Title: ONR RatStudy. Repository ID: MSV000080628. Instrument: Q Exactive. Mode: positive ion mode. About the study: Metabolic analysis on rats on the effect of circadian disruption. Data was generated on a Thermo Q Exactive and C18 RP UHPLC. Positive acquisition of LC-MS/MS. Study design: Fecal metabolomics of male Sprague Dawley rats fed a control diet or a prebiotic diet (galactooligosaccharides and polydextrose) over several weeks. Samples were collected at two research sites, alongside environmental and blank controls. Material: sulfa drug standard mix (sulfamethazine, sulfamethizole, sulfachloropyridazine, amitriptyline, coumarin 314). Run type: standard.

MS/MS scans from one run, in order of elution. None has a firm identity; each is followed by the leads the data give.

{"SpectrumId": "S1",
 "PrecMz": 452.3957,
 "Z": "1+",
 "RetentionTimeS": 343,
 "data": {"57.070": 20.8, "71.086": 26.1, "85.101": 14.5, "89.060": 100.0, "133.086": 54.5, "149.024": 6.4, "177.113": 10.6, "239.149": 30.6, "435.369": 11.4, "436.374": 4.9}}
Peaks explained: 239.149 C10H23O6+, 71.086 C5H11+. Tentatively CCCCCCCCCCCCCCOCCOCCOCCOCCOCCO or a related isomer (C24H50O6, [M+NH4]+).
Ranked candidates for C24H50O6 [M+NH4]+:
CCCCCCCCCCCCCCOCCOCCOCCOCCOCCO, p=0.67
none of these, p=0.33

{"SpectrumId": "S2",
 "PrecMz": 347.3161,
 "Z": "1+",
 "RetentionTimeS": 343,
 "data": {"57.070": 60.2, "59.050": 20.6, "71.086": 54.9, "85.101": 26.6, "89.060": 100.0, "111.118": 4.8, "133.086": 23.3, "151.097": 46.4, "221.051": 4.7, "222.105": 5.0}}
Main product ions: 151.097 C6H15O4+, 71.086 C5H11+, 57.070 C4H9+. Likely 2-[2-(2-tetradecoxyethoxy)ethoxy]ethanol, CCCCCCCCCCCCCCOCCOCCOCCO or a close isomer (C20H42O4, [M+H]+).
Ranked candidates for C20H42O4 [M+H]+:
2-[2-(2-tetradecoxyethoxy)ethoxy]ethanol, CCCCCCCCCCCCCCOCCOCCOCCO, p=0.70
none of these, p=0.30

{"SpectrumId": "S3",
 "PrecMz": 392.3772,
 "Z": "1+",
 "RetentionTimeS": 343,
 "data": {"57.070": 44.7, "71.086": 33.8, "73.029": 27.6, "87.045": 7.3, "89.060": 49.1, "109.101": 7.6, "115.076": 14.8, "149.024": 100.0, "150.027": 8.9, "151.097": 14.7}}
Ion C22H50NO4+, likely [M+NH4]+ of C22H46O4; structure open. A better scan would help confirm this.
Ranked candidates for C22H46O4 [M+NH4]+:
2-[2-(2-hexadecoxyethoxy)ethoxy]ethanol, CCCCCCCCCCCCCCCCOCCOCCOCCO, p=0.42
2-[2-[2-(2-hexyldecoxy)ethoxy]ethoxy]ethanol, CCCCCCCCC(CCCCCC)COCCOCCOCCO, p=0.03
none of these, p=0.55

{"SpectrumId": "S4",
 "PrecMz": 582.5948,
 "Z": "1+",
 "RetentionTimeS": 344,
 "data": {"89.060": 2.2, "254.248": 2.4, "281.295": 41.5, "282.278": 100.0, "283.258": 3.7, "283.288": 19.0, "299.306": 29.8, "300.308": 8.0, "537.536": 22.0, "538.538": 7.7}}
Fragment formulas: 537.536 C34H69N2O2+, 299.306 C18H39N2O+, 282.278 C18H36NO+, 281.295 C18H37N2+. Likely N-[2-(hexadecanoylamino)ethyl]octadecanamide, CCCCCCCCCCCCCCCCCC(=O)NCCNC(=O)CCCCCCCCCCCCCCC or a close isomer (C36H72N2O2, [M+NH4]+).
Ranked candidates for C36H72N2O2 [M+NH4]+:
N-[2-(hexadecanoylamino)ethyl]octadecanamide, CCCCCCCCCCCCCCCCCC(=O)NCCNC(=O)CCCCCCCCCCCCCCC, p=0.71
none of these, p=0.29

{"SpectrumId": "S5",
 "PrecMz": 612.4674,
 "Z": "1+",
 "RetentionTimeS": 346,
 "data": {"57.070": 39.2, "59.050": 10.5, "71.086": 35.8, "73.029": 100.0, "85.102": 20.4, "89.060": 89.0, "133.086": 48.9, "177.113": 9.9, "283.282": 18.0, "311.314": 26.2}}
Ion C31H66NO10+, likely [M+NH4]+ of C31H62O10; structure open. A better scan would help confirm this.

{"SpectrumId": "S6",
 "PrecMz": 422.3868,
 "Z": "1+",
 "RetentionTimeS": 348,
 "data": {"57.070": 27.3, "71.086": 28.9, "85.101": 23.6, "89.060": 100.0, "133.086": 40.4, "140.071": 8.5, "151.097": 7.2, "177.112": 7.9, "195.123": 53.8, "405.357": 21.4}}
Ion C23H52NO5+, likely [M+NH4]+ of C23H48O5; structure open. A better scan would help confirm this.
Ranked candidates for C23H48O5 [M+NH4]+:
2-[2-[2-(2-pentadecoxyethoxy)ethoxy]ethoxy]ethanol, CCCCCCCCCCCCCCCOCCOCCOCCOCCO, p=0.34
none of these, p=0.66

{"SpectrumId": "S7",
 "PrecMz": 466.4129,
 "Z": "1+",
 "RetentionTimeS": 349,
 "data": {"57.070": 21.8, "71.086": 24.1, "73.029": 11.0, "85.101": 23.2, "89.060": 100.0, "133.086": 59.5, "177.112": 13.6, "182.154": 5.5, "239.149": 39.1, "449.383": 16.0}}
Ion C25H56NO6+, likely [M+NH4]+ of C25H52O6; structure open. A better scan would help confirm this.
Ranked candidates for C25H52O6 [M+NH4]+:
CCCCCCCCCCCCCCCOCCOCCOCCOCCOCCO, p=0.43
none of these, p=0.57

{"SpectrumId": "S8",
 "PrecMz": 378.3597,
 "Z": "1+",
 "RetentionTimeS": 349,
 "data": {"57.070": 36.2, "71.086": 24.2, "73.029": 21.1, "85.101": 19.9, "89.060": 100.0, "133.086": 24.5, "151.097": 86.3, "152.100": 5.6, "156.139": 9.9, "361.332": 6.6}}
Peaks explained: 156.139 C9H18NO+, 151.097 C6H15O4+, 85.101 C6H13+, 73.029 C3H5O2+, 71.086 C5H11+, 57.070 C4H9+. Tentatively 2-[2-(2-pentadecoxyethoxy)ethoxy]ethanol, CCCCCCCCCCCCCCCOCCOCCOCCO or a related isomer (C21H44O4, [M+NH4]+).
Ranked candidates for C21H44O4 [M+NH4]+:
2-[2-(2-pentadecoxyethoxy)ethoxy]ethanol, CCCCCCCCCCCCCCCOCCOCCOCCO, p=0.63
none of these, p=0.37

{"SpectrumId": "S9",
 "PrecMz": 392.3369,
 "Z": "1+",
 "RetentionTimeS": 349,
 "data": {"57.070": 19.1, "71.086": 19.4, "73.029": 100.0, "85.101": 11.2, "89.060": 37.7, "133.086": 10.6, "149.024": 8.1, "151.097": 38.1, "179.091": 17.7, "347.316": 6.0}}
Ion C21H46NO5+, likely [M+NH4]+ of C21H42O5; structure open.
Ranked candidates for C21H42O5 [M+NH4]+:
CCCCCCCCCCCCCCOCCOCCOCCOC=O (in silico), p=0.19
none of these, p=0.81

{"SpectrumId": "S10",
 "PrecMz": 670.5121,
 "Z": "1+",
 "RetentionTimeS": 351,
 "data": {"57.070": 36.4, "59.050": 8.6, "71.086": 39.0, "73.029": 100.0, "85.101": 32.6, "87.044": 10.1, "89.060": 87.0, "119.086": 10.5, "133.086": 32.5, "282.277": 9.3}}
Peaks explained: 89.060 C4H9O2+, 73.029 C3H5O2+. Ion C34H72NO11+, likely [M+NH4]+ of C34H68O11; structure open.

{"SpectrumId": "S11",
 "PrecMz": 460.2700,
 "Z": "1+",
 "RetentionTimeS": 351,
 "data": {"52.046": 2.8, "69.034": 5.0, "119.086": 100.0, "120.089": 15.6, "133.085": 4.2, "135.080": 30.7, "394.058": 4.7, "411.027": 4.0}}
Ion formula probably C27H34N5O2+. A better scan would help confirm this.

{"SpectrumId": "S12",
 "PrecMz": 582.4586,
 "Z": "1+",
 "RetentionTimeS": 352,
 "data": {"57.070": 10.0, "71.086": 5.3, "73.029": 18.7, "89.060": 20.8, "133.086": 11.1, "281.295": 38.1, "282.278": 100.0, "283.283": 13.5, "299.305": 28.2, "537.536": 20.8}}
Main product ions: 282.278 C18H36NO+, 133.086 C6H13O3+, 89.060 C4H9O2+, 73.029 C3H5O2+, 71.086 C5H11+, 57.070 C4H9+. Ion formula probably C30H64NO9+.

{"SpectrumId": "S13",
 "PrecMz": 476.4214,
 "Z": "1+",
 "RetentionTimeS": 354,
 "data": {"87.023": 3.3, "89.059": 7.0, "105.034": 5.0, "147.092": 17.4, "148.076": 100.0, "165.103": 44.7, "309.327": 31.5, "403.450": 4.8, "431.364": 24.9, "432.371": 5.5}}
Fragment formulas: 431.364 C27H47N2O2+, 309.327 C20H41N2+, 165.103 C9H13N2O+, 148.076 C9H10NO+. Ion C29H54N3O2+, likely [M+NH4]+ of C29H50N2O2; structure open.
Ranked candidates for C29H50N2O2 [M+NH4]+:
CCCCCCCCCCCCCCCCCCCC(=O)NCCNC(=O)c1ccccc1 (in silico), p=0.22
none of these, p=0.78

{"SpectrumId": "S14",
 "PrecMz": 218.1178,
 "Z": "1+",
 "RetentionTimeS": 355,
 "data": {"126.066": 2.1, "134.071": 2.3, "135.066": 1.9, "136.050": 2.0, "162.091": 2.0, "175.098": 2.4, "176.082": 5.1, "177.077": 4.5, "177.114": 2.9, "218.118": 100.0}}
Ion formula probably C13H16NO2+.

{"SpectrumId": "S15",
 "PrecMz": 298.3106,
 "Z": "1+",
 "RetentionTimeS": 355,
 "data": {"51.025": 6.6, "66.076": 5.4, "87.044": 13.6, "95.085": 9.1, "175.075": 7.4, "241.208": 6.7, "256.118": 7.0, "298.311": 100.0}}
Ion formula probably C19H40NO+.
